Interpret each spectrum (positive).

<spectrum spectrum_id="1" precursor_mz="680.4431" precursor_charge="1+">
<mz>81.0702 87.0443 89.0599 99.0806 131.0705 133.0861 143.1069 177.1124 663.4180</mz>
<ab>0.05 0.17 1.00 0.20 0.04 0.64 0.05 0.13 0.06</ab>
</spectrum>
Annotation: Ion C30H66NO15+, likely [M+NH4]+ of C30H62O15; structure open. Class: Organooxygen compounds. Eluted at 5.4 min.
Possible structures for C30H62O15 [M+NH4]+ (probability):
CCOCCOCCOCCOCCOCCOCCOCCOCCOCCOCCOCCOCCOCCOCCO: 43%
OCCOCCOCCOCCOCCOCCOCCCCOCCOCCOCCOCCOCCOCCOCCO: 17%
none of these: 40%
Peak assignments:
81.0702: C6H9+
87.0443: C4H7O2+
89.0599: C4H9O2+
99.0806: C6H11O+
131.0705: C6H11O3+
143.1069: C8H15O2+
177.1124: C8H17O4+
663.4180: C30H63O15+

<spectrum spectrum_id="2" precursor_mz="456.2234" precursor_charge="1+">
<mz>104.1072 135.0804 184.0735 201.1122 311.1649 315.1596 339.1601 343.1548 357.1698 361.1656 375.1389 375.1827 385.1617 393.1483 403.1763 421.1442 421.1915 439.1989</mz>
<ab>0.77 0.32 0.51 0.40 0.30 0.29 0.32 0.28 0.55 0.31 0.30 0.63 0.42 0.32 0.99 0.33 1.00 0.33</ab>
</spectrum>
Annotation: Fragments with one fitting formula: 135.0804 C9H11O+, 104.1072 C5H14NO+. Eluted at 5.7 min.

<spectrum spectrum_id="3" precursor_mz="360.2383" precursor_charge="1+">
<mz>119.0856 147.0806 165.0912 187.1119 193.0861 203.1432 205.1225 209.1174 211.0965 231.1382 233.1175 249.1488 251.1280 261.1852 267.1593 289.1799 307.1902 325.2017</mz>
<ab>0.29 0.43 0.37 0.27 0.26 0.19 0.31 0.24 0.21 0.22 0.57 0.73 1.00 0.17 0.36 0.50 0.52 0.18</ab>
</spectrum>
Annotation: Ion C18H34NO6+, likely [M+NH4]+ of C18H30O6; structure open. Eluted at 5.0 min.
Peak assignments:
119.0856: C9H11+
147.0806: C10H11O+
165.0912: C10H13O2+
187.1119: C13H15O+
193.0861: C11H13O3+
231.1382: C15H19O2+
249.1488: C15H21O3+
261.1852: C17H25O2+
267.1593: C15H23O4+
289.1799: C18H25O3+
307.1902: C18H27O4+
325.2017: C18H29O5+

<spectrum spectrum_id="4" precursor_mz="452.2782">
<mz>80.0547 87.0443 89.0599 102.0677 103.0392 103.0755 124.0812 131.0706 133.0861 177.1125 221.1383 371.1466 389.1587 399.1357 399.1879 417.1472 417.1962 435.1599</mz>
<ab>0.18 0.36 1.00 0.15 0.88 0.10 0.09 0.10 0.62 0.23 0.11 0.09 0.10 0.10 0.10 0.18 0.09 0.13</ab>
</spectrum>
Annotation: Tentative formulas, best first: C21H43NO7P+, score 0.17. Fragments with one fitting formula: 131.0706 C6H11O3+, 103.0755 C5H11O2+, 103.0392 C4H7O3+, 89.0599 C4H9O2+, 87.0443 C4H7O2+. Eluted at 5.2 min.

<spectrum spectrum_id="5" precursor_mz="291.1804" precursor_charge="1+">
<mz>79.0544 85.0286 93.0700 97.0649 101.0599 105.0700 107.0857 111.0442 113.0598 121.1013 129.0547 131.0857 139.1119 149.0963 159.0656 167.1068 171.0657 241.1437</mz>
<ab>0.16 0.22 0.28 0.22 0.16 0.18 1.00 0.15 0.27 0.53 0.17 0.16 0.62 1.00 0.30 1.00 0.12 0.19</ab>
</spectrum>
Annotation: Ion C14H27O6+, likely [M+H]+ of C14H26O6; structure open. Eluted at 5.6 min.
Peak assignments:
79.0544: C6H7+
85.0286: C4H5O2+
93.0700: C7H9+
97.0649: C6H9O+
101.0599: C5H9O2+
105.0700: C8H9+
107.0857: C8H11+
111.0442: C6H7O2+
113.0598: C6H9O2+
129.0547: C6H9O3+
131.0857: C10H11+
139.1119: C9H15O+
149.0963: C10H13O+
159.0656: C7H11O4+
241.1437: C13H21O4+

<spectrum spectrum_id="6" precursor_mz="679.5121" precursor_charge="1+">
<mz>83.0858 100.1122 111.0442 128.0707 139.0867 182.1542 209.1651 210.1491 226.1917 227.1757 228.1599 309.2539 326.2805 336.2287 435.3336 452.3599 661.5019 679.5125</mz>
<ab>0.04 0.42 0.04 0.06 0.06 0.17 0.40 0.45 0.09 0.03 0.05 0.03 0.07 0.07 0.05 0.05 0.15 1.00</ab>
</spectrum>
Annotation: Tentatively O=C1CCCCC(=O)NCCCCCCNC(=O)CCCCC(=O)NCCCCCCNC(=O)CCCCC(=O)NCCCCCCN1 or a related isomer (C36H66N6O6, [M+H]+). Class: Lactams. Eluted at 5.3 min.
Possible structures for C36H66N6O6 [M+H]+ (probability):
O=C1CCCCC(=O)NCCCCCCNC(=O)CCCCC(=O)NCCCCCCNC(=O)CCCCC(=O)NCCCCCCN1: 35%
none of these: 65%
Peak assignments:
83.0858: C6H11+
100.1122: C6H14N+
111.0442: C6H7O2+
128.0707: C6H10NO2+
139.0867: C7H11N2O+
182.1542: C11H20NO+
209.1651: C12H21N2O+
210.1491: C12H20NO2+
226.1917: C12H24N3O+
227.1757: C12H23N2O2+
228.1599: C12H22NO3+
309.2539: C18H33N2O2+
326.2805: C18H36N3O2+
336.2287: C18H30N3O3+
435.3336: C24H43N4O3+
452.3599: C24H46N5O3+
661.5019: C36H65N6O5+
679.5125: precursor

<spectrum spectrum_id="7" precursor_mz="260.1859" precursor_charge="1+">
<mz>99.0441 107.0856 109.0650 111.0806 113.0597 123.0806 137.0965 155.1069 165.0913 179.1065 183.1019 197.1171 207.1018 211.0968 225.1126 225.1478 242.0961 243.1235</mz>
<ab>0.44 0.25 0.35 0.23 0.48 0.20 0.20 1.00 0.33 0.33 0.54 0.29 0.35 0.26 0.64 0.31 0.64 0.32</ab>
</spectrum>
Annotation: Ion C13H26NO4+, likely [M+NH4]+ of C13H22O4; structure open. Eluted at 4.8 min.
Peak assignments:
99.0441: C5H7O2+
107.0856: C8H11+
109.0650: C7H9O+
111.0806: C7H11O+
113.0597: C6H9O2+
123.0806: C8H11O+
137.0965: C9H13O+
155.1069: C9H15O2+
165.0913: C10H13O2+
179.1065: C11H15O2+
183.1019: C10H15O3+
197.1171: C11H17O3+
225.1478: C13H21O3+

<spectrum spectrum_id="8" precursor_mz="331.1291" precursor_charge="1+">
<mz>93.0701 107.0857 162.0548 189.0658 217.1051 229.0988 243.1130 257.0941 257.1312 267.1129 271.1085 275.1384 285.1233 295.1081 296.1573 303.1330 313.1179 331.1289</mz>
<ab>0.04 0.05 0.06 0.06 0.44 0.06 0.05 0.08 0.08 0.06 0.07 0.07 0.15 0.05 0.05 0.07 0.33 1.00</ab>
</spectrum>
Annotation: Ion formula C17H19N2O5+; adduct and structure open. A better scan would help confirm this. Eluted at 5.0 min.
Peak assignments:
93.0701: C7H9+
107.0857: C8H11+
162.0548: C9H8NO2+
189.0658: C10H9N2O2+
243.1130: C14H15N2O2+
267.1129: C16H15N2O2+
271.1085: C15H15N2O3+
275.1384: C15H19N2O3+
285.1233: C16H17N2O3+
295.1081: C17H15N2O3+
313.1179: C17H17N2O4+
331.1289: precursor

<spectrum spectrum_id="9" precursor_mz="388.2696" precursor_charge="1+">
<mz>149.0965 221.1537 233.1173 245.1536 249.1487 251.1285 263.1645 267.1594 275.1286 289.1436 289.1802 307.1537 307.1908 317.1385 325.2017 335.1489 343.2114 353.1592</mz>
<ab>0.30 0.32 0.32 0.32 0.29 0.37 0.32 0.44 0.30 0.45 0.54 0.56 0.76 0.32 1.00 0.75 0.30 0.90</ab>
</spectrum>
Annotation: Tentative composition C20H38NO6+. Much of the strong signal is not assigned to this ion. Eluted at 5.4 min.

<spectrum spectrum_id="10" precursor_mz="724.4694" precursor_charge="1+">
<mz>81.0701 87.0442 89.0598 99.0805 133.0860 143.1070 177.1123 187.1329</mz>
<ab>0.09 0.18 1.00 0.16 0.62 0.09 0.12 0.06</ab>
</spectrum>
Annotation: Ion C32H70NO16+, likely [M+NH4]+ of C32H66O16; structure open. Class: Organooxygen compounds. Eluted at 5.5 min.
Peak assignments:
81.0701: C6H9+
87.0442: C4H7O2+
89.0598: C4H9O2+
99.0805: C6H11O+
143.1070: C8H15O2+
177.1123: C8H17O4+
187.1329: C10H19O3+

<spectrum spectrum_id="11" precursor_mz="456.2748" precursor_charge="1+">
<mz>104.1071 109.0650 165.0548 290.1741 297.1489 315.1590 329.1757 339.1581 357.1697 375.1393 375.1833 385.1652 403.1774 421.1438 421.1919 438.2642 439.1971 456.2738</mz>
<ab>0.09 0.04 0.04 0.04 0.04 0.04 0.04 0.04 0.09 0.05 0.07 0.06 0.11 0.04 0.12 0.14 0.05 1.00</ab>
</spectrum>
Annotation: Tentative composition C27H38NO5+. Eluted at 5.6 min.
Peak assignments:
104.1071: C5H14NO+
109.0650: C7H9O+
165.0548: C9H9O3+
297.1489: C19H21O3+
315.1590: C19H23O4+
329.1757: C20H25O4+
357.1697: C21H25O5+
438.2642: C27H36NO4+
456.2738: precursor

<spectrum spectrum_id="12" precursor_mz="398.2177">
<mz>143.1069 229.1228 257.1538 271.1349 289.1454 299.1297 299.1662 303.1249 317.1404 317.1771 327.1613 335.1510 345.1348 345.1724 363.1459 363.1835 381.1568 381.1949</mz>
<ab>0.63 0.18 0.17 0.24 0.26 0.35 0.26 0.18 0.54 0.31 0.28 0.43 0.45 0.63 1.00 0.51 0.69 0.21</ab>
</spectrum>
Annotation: Tentative composition C20H32NO7+. A better scan would help confirm this. Eluted at 5.3 min.

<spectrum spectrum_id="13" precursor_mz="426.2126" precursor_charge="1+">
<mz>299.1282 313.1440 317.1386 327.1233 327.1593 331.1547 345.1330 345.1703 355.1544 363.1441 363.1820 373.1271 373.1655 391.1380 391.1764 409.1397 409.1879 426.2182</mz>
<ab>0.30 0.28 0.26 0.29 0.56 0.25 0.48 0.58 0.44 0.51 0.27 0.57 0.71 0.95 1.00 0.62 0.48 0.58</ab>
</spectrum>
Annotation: Mass differences fit H2O + NH3 to 391.1764. Eluted at 5.0 min.

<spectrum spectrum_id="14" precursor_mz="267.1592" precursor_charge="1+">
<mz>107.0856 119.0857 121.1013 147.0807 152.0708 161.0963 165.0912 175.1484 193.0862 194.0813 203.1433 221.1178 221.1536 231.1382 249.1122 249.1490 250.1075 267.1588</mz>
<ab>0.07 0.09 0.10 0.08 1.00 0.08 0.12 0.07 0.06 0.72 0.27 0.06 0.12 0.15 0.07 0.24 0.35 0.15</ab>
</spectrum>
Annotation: Ion formula C15H23O4+; adduct and structure open. Much of the strong signal is not assigned to this ion. Eluted at 5.4 min.

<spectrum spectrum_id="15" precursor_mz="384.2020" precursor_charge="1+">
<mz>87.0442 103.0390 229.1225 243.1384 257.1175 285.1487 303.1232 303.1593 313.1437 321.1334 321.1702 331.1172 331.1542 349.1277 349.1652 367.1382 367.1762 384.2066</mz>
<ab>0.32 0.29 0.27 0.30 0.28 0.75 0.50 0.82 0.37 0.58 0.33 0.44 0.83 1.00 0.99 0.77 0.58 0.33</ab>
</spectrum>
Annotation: Ion C19H30NO7+, likely [M+NH4]+ of C19H26O7; structure open. Eluted at 4.8 min.
Peak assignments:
87.0442: C4H7O2+
103.0390: C4H7O3+
243.1384: C16H19O2+
257.1175: C16H17O3+
285.1487: C18H21O3+
303.1232: C17H19O5+
303.1593: C18H23O4+
313.1437: C19H21O4+
321.1334: C17H21O6+
321.1702: C18H25O5+
331.1542: C19H23O5+
349.1652: C19H25O6+
367.1762: C19H27O7+
384.2066: precursor

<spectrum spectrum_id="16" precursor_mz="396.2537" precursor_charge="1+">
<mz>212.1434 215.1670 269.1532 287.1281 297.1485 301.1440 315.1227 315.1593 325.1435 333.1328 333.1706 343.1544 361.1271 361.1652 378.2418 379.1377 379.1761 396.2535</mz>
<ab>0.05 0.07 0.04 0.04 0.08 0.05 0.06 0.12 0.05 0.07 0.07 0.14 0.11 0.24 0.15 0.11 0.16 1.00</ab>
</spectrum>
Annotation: Ion formula C25H34NO3+; adduct and structure open. A better scan would help confirm this. Eluted at 5.3 min.

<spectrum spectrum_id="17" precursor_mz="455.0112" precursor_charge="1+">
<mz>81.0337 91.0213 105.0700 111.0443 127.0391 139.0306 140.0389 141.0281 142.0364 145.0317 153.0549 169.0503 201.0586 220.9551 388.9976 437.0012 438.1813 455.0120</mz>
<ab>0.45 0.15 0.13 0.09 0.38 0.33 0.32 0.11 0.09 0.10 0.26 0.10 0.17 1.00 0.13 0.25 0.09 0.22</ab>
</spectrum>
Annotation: Mass differences fit H2O to 437.0012. Fragments with one fitting formula: 153.0549 C8H9O3+, 127.0391 C6H7O3+, 111.0443 C6H7O2+, 105.0700 C8H9+, 81.0337 C5H5O+. Eluted at 5.1 min.

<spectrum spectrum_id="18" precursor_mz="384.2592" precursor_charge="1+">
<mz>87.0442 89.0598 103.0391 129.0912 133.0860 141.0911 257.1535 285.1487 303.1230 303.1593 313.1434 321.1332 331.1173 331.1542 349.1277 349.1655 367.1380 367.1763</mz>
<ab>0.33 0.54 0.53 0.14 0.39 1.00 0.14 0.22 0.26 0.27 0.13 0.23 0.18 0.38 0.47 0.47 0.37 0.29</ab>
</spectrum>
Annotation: Ion C17H38NO8+, likely [M+NH4]+ of C17H34O8; structure open. Much of the strong signal is not assigned to this ion. Eluted at 4.9 min.

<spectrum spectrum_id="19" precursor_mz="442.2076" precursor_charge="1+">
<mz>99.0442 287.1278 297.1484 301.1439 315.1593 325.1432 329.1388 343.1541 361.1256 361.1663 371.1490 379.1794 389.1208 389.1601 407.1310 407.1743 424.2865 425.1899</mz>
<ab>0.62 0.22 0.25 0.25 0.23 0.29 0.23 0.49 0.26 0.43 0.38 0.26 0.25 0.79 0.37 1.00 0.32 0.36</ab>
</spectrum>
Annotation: Ion C21H32NO9+, likely [M+NH4]+ of C21H28O9; structure open. Eluted at 4.9 min.
Peak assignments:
99.0442: C5H7O2+
297.1484: C19H21O3+
301.1439: C18H21O4+
315.1593: C19H23O4+
325.1432: C20H21O4+
329.1388: C19H21O5+
343.1541: C20H23O5+
371.1490: C21H23O6+
389.1601: C21H25O7+

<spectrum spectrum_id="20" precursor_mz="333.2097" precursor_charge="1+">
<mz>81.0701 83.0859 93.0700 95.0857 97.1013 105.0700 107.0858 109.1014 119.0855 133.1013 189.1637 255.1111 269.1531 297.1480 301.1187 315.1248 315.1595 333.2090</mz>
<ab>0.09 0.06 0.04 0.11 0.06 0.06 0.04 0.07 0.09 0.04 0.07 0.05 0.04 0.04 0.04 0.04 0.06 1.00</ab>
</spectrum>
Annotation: Tentative formulas, best first: C17H33O4S+, score 0.50. Fragments with one fitting formula: 119.0855 C9H11+, 109.1014 C8H13+, 107.0858 C8H11+, 105.0700 C8H9+, 97.1013 C7H13+, 95.0857 C7H11+, 93.0700 C7H9+, 83.0859 C6H11+, 81.0701 C6H9+. Eluted at 5.5 min.

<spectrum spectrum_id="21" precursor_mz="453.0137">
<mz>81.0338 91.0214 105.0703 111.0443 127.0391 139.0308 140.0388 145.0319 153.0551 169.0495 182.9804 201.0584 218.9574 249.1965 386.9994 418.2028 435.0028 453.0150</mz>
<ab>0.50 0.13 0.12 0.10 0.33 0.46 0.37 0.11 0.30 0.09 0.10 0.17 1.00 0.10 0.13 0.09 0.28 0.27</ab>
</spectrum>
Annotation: Mass differences fit H2O to 435.0028. Fragments with one fitting formula: 169.0495 C8H9O4+, 153.0551 C8H9O3+, 127.0391 C6H7O3+, 111.0443 C6H7O2+, 105.0703 C8H9+, 81.0338 C5H5O+. Eluted at 5.1 min.

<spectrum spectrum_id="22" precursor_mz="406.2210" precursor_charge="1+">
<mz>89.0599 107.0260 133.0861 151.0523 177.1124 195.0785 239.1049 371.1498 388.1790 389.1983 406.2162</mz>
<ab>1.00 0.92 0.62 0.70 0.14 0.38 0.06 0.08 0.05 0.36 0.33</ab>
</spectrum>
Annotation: Tentatively OCCOCCOCCOCCOCCOCCOCCOCCCl (C16H33ClO8, [M+NH4]+). Class: Organooxygen compounds. Eluted at 4.9 min.
Possible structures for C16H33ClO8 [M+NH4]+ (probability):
OCCOCCOCCOCCOCCOCCOCCOCCCl: 67%
none of these: 33%
Peak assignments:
89.0599: C4H9O2+
107.0260: C4H8ClO+
151.0523: C6H12ClO2+
177.1124: C8H17O4+
195.0785: C8H16ClO3+
406.2162: precursor

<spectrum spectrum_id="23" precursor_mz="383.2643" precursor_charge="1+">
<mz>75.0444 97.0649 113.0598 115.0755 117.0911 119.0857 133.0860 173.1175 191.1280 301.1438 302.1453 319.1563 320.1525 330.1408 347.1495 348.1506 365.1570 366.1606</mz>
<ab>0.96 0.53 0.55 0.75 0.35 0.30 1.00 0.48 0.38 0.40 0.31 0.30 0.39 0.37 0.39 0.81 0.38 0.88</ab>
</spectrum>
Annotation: Ion C18H39O8+, likely [M+H]+ of C18H38O8; structure open. Eluted at 5.0 min.
Peak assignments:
75.0444: C3H7O2+
97.0649: C6H9O+
113.0598: C6H9O2+
115.0755: C6H11O2+
117.0911: C6H13O2+
119.0857: C9H11+
173.1175: C9H17O3+
191.1280: C9H19O4+

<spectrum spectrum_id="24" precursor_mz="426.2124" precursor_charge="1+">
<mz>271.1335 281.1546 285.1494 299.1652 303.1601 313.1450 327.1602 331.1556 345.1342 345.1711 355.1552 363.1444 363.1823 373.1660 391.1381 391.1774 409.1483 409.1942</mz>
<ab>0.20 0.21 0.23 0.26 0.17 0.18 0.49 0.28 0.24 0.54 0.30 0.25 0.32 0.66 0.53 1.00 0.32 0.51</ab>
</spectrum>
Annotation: Ion C21H32NO8+, likely [M+NH4]+ of C21H28O8; structure open. Eluted at 5.5 min.
Peak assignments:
281.1546: C19H21O2+
285.1494: C18H21O3+
299.1652: C19H23O3+
303.1601: C18H23O4+
327.1602: C20H23O4+
345.1342: C19H21O6+
345.1711: C20H25O5+
355.1552: C21H23O5+
363.1444: C19H23O7+
373.1660: C21H25O6+

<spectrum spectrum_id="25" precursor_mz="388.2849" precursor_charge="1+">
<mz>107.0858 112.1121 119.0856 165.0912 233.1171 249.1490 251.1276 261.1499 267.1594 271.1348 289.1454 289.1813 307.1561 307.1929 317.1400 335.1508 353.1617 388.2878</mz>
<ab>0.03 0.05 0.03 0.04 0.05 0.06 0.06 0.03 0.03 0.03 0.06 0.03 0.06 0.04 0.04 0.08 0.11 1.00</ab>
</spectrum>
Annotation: Fragments with one fitting formula: 165.0912 C10H13O2+, 119.0856 C9H11+, 112.1121 C7H14N+, 107.0858 C8H11+. Eluted at 5.1 min.

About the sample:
Source given for the study: Ocean Environmental Samples
Mass spectrometer: Q Exactive
Method: Q Exactive
Data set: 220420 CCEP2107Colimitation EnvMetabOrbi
